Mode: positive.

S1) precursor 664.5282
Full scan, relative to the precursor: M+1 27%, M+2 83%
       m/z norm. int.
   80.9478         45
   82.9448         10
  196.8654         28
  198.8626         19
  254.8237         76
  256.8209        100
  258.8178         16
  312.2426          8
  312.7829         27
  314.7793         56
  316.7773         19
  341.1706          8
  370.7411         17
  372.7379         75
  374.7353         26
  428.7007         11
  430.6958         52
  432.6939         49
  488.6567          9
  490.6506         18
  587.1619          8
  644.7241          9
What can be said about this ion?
Reads as inorganic or metal-containing ion. Observed at 1.5 min. CE 23.

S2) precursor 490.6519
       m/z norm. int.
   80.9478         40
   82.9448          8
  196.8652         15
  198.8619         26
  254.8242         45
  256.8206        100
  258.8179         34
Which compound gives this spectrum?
Reads as inorganic or metal-containing ion. Observed at 1.5 min. CE 23.

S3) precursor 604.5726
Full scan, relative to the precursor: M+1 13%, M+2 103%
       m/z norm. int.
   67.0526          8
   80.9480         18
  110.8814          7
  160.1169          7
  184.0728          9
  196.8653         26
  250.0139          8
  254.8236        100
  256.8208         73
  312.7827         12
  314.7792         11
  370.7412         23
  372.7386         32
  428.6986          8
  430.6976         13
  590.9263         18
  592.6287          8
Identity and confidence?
Reads as inorganic or metal-containing ion. Observed at 1.6 min. CE 23.

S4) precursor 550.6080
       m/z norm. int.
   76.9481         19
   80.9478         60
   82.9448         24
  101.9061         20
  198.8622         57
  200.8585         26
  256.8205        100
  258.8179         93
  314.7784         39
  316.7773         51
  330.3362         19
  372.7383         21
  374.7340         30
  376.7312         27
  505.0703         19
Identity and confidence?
Reads as inorganic or metal-containing ion. Observed at 1.6 min. CE 23.

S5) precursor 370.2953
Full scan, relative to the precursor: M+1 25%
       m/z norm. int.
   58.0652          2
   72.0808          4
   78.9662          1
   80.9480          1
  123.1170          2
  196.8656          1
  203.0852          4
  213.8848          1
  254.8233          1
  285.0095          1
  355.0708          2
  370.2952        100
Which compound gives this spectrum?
Fragments: 72.0808 C4H10N+, 58.0652 C3H8N+. Tentative composition C21H40NO4+. Observed at 1.6 min. CE 23.

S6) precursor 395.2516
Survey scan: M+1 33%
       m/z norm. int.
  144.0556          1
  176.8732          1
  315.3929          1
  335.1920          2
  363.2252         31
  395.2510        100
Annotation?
Mass differences fit CH4O to 363.2252. Ion formula C19H36N2NaO5+; adduct and structure open. This scan alone may not settle the call. Observed at 1.6 min. CE 23.

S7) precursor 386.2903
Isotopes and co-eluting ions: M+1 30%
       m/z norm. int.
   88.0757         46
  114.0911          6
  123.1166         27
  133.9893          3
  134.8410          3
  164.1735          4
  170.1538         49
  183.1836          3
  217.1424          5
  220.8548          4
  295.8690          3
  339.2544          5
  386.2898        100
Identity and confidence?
Fragment formulas: 170.1538 C10H20NO+, 123.1166 C9H15+, 114.0911 C6H12NO+, 88.0757 C4H10NO+. Tentative composition C21H40NO5+. Observed at 1.6 min. CE 23.
Structure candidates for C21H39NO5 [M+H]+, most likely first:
COC(=O)CCCCCCCCC(=O)OC1CC(C)(C)N(OC)C(C)(C)C1, p=18%
not listed, p=82%

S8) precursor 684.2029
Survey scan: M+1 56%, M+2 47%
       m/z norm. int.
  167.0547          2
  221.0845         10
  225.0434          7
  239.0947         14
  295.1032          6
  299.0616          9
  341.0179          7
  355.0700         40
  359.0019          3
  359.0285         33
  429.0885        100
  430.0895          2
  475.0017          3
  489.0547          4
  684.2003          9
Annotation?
Reads as siloxane background ion. Observed at 1.7 min. CE 23.

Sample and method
Source: Homo sapiens
Acquired on: Thermo Orbitrap Exploris 240
Study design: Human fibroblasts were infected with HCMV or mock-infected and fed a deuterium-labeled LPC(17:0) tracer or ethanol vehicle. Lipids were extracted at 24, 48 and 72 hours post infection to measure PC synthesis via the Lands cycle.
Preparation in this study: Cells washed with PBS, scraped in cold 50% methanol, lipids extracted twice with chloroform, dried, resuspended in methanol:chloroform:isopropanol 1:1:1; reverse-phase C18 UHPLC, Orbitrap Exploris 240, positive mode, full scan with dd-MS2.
Sample: material: cultured fibroblast cells; strain: HFF-hTERT fibroblasts; treatment: mock infection; time: 72 hours post infection
Project: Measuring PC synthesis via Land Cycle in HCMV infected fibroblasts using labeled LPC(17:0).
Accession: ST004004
